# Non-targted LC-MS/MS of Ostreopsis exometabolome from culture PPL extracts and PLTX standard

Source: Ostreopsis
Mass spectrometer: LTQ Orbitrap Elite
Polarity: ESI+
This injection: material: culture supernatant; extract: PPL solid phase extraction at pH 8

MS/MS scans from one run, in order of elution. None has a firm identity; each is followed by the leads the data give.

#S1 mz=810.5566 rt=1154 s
[85.101,23] "C6H13+"|[87.044,24] "C4H7O2+"|[89.059,100] "C4H9O2+"|[121.064,31] "C8H9O+"|[133.086,57] "C6H13O3+"|[135.081,7] "C9H11O+"|[147.080,24] "C10H11O+"|[149.096,12] "C10H13O+"|[163.112,8] "C11H15O+"|[165.090,10] "C10H13O2+"|[177.112,10] "C8H17O4+"|[206.067,7]|[247.205,96] "C17H27O+"|[291.231,37] "C19H31O2+"
Interpretation: Ion C41H80NO14+, likely [M+NH4]+ of C41H76O14; structure open. Likely class: Phenol ethers.
Chance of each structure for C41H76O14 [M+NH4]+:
0.46 CCCCCCCCCc1ccc(OCCOCCOCCOCCOCCOCCOCCOCCOCCOCCOCCOCCOCCO)cc1
0.07 CCCCCCC(C)(C)c1ccc(OCCOCCOCCOCCOCCOCCOCCOCCOCCOCCOCCOCCOCCO)cc1
0.05 CCC(C)CCC(CC)c1ccc(OCCOCCOCCOCCOCCOCCOCCOCCOCCOCCOCCOCCOCCO)cc1
0.04 CCCCCC(C)(CC)c1ccc(OCCOCCOCCOCCOCCOCCOCCOCCOCCOCCOCCOCCOCCO)cc1
0.38 not listed

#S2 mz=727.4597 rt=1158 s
[155.068,2] "C6H12NaO3+"|[171.062,2] "C6H12NaO4+"|[185.078,1] "C7H14NaO4+"|[199.094,3] "C8H16NaO4+"|[215.088,1] "C8H16NaO5+"|[243.120,2] "C10H20NaO5+"|[271.151,2] "C12H24NaO5+"|[287.146,3] "C12H24NaO6+"|[331.172,1] "C14H28NaO7+"|[375.199,2] "C16H32NaO8+"|[463.250,2] "C20H40NaO10+"|[641.349,4] "C31H54NaO12+ (C6H14 lost)"|[642.357,1] "C31H55NaO12+•"|[727.459,100] "C37H68NaO12+ precursor"
Interpretation: Ion C37H68NaO12+, likely [M+Na]+ of C37H68O12; structure open.

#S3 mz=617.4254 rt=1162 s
[57.070,8] "C4H9+ (*CCCC)"|[71.085,28] "C5H11+ (*CCCCC)"|[85.101,26] "C6H13+ (*CCCCCC)"|[87.044,19] "C4H7O2+"|[89.059,100] "C4H9O2+ (*CCOCCO)"|[121.064,40] "C8H9O+"|[133.086,55] "C6H13O3+ (*CCOCCOCCO)"|[135.080,7] "C9H11O+"|[147.081,26] "C10H11O+"|[149.097,18] "C10H13O+"|[165.091,15] "C10H13O2+"|[202.046,8]|[247.206,79] "C17H27O+ (*CCOc1ccc(CCCCCCCCC)cc1)"|[291.233,18]
Interpretation: [M+H]+ of C33H60O10, probably Nonoxynol-9, CCCCCCCCCc1ccc(OCCOCCOCCOCCOCCOCCOCCOCCOCCO)cc1. Likely class: Phenol ethers.
Chance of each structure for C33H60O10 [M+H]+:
0.72 Nonoxynol-9, CCCCCCCCCc1ccc(OCCOCCOCCOCCOCCOCCOCCOCCOCCO)cc1
0.04 CCC(C)CC(C)(CC)c1ccc(OCCOCCOCCOCCOCCOCCOCCOCCOCCO)cc1
0.24 not listed

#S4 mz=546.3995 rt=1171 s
[71.085,20] "C5H11+"|[85.101,19] "C6H13+"|[89.059,100]|[121.065,81] "C8H9O+"|[133.086,58]|[135.080,29] "C9H11O+"|[147.080,24] "C10H11O+"|[149.096,31] "C10H13O+"|[163.111,11] "C11H15O+"|[165.091,38] "C10H13O2+"|[177.127,10] "C12H17O+"|[209.117,10] "C12H17O3+"|[247.205,22] "C17H27O+"|[291.231,24] "C19H31O2+"
Interpretation: Tentatively CCCCCCCCCc1ccc(OCCOCCOCCOCCOCCOCCOCCO)cc1 or a related isomer (C29H52O8, [M+NH4]+). Likely class: Benzene and substituted derivatives.
Chance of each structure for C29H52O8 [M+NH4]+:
0.21 CCCCCCCCCc1ccc(OCCOCCOCCOCCOCCOCCOCCO)cc1
0.18 CCCCCCC(C)(C)c1ccc(OCCOCCOCCOCCOCCOCCOCCO)cc1
0.61 not listed

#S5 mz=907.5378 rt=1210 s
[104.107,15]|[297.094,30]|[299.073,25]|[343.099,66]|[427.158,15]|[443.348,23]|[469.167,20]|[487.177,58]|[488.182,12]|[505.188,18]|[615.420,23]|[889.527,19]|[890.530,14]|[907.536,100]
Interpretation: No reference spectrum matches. No confident formula. Losses from the precursor: H2O to 889.527. By mass alone: 104.107 C5H14NO+. Commonly read as 104.107 (choline), though other structures fit.

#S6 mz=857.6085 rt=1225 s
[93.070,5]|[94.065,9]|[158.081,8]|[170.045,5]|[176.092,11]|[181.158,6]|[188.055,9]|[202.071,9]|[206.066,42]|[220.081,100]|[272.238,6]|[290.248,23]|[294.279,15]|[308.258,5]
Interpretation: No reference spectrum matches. No confident formula. By mass alone: 170.045 C7H8NO4+, 158.081 C7H12NO3+, 94.065 C6H8N+, 93.070 C7H9+.

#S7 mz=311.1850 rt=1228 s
[153.055,5] "C8H9O3+"|[167.107,3]|[181.049,5] "C9H9O4+"|[191.106,3]|[199.060,3]|[209.117,100] "C12H17O3+"|[237.112,55] "C13H17O4+ (C4H10O lost)"|[255.122,5] "C13H19O5+ (C4H8 lost)"|[265.179,11] "C16H25O3+ (CH2O2 lost)"|[293.174,5] "C17H25O4+ (H2O lost)"
Interpretation: Ion C17H27O5+, likely [M+H]+ of C17H26O5; structure open.

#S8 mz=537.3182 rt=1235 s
[217.108,4]|[233.152,4] "C13H22NaO2+"|[237.146,4] "C12H22NaO3+"|[244.143,9] "C14H21NaO2+•"|[247.093,5] "C12H16NaO4+"|[259.092,5]|[260.102,7] "C13H17NaO4+•"|[287.161,3] "C16H24NaO3+"|[301.140,6] "C16H22NaO4+"|[315.155,15] "C17H24NaO4+"|[323.184,7] "C18H27O5+"|[379.222,5]|[481.255,16] "C27H38NaO6+ (C4H8 lost)"|[537.317,100] "C31H46NaO6+ precursor"
Interpretation: Ion C31H46NaO6+, likely [M+Na]+ of C31H46O6; structure open.

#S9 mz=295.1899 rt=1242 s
[83.085,10] "C6H11+"|[85.028,48] "C4H5O2+"|[101.023,37] "C4H5O3+"|[121.101,8] "C9H13+"|[133.101,13] "C10H13+"|[139.111,26] "C9H15O+"|[161.096,11] "C11H13O+"|[165.054,13] "C9H9O3+"|[175.111,40] "C12H15O+"|[179.106,12] "C11H15O2+"|[193.122,51] "C12H17O2+"|[203.106,17]|[221.117,100] "C13H17O3+ (C4H10O lost)"|[239.127,20] "C13H19O4+ (C4H8 lost)"
Interpretation: Ion C17H27O4+, likely [M+H]+ of C17H26O4; structure open.

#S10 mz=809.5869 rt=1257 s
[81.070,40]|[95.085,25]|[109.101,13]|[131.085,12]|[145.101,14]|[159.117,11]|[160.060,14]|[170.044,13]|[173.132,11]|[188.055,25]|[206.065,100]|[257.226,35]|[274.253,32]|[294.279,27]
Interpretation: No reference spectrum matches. No confident formula. By mass alone: 173.132 C13H17+, 160.060 C6H10NO4+, 159.117 C12H15+, 145.101 C11H13+, 131.085 C10H11+, 109.101 C8H13+, 95.085 C7H11+, 81.070 C6H9+.

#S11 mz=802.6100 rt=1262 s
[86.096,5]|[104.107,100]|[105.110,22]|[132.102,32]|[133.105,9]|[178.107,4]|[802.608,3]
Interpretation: Ion formula probably C48H82NO8+.

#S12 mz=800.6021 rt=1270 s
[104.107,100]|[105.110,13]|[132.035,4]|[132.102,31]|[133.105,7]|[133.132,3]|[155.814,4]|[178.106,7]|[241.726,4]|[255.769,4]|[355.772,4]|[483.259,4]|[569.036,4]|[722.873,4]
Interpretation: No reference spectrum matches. No confident formula. By mass alone: 132.102 C6H14NO2+, 104.107 C5H14NO+. Commonly read as 104.107 (choline), though other structures fit.

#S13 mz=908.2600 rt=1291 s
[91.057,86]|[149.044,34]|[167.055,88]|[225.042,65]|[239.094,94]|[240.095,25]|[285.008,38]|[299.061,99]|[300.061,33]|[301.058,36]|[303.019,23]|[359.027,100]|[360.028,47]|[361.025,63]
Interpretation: Likely siloxane background ion.

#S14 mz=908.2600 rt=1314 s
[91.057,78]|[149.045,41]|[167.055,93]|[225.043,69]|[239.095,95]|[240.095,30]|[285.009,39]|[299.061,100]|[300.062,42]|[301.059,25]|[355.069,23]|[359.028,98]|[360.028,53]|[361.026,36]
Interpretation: Likely siloxane background ion.

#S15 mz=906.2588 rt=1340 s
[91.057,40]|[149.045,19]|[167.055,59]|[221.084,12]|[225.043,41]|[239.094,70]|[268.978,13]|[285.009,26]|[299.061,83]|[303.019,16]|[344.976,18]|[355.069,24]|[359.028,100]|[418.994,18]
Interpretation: Likely siloxane background ion.

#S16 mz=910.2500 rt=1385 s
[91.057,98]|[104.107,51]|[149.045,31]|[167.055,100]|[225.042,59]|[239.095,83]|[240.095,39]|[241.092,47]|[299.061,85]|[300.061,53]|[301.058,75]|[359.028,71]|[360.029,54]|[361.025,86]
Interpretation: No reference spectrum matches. No confident formula. By mass alone: 104.107 C5H14NO+. Commonly read as 104.107 (choline), though other structures fit.

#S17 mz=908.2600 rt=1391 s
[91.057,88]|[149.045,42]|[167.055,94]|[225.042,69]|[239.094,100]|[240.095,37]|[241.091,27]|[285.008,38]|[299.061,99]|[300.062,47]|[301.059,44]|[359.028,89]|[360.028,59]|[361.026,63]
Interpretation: Likely siloxane background ion.

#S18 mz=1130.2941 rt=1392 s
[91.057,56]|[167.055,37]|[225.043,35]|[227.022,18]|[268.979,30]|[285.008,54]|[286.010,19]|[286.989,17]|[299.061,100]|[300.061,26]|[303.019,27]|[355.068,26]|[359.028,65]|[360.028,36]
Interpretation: Likely siloxane background ion.

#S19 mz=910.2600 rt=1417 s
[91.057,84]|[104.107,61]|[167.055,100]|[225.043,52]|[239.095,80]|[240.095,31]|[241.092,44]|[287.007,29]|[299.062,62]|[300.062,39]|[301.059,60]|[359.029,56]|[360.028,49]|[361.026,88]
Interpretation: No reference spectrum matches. No confident formula. By mass alone: 104.107 C5H14NO+. Commonly read as 104.107 (choline), though other structures fit.

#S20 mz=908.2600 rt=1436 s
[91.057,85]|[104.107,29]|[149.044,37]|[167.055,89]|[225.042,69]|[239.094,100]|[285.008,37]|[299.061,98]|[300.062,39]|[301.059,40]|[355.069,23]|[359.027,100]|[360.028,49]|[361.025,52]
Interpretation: Likely siloxane background ion.

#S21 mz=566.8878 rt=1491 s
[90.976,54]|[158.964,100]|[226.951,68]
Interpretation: Likely inorganic or metal-containing ion.

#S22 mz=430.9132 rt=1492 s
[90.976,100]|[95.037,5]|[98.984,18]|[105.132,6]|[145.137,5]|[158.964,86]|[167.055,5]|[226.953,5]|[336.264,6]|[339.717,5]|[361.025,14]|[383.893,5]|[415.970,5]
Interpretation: Likely salt cluster ion: C6H6O12Na7+.

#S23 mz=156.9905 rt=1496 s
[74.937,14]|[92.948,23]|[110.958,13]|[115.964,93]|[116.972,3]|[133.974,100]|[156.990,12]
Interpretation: Likely inorganic or metal-containing ion.

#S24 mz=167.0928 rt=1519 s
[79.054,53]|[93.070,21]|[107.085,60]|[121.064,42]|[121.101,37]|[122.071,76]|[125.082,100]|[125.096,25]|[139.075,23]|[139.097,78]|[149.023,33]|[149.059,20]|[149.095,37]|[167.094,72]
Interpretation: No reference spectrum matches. Ranked ion formulas (unconfirmed): C7H11N4O+ (49% of fragment height). Losses from the precursor: CO to 139.097, C2H2O to 125.082, CH3NO to 122.071. By mass alone: 139.097 C6H11N4+, 125.096 C8H13O+, 125.082 C5H9N4+, 122.071 C6H8N3+, 121.101 C9H13+, 121.064 C8H9O+, 107.085 C8H11+, 93.070 C7H9+.

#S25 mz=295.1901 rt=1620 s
[57.070,8] "C4H9+"|[83.085,10] "C6H11+"|[85.028,47] "C4H5O2+"|[101.023,41] "C4H5O3+"|[133.101,12] "C10H13+"|[139.112,28] "C9H15O+"|[161.096,11] "C11H13O+"|[165.054,15] "C9H9O3+"|[175.112,39] "C12H15O+"|[179.106,16] "C11H15O2+"|[193.122,53] "C12H17O2+"|[203.106,19]|[221.117,100] "C13H17O3+ (C4H10O lost)"|[239.128,23] "C13H19O4+ (C4H8 lost)"
Interpretation: Ion C17H27O4+, likely [M+H]+ of C17H26O4; structure open.

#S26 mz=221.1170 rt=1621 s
[111.080,13] "C7H11O+"|[121.065,18] "C8H9O+"|[133.101,10] "C10H13+ (C3H4O3 lost)"|[137.060,15] "C8H9O2+ (C5H8O lost)"|[153.091,10] "C9H13O2+ (C4H4O lost)"|[161.096,19] "C11H13O+ (C2H4O2 lost)"|[165.054,42] "C9H9O3+ (C4H8 lost)"|[175.111,17] "C12H15O+ (CH2O2 lost)"|[175.148,10]|[179.106,31] "C11H15O2+ (C2H2O lost)"|[193.122,16] "C12H17O2+ (CO lost)"|[193.158,12]|[203.107,8]|[221.116,100] "C13H17O3+ precursor"
Interpretation: Ion formula C13H17O3+; adduct and structure open. A better scan would help confirm this.
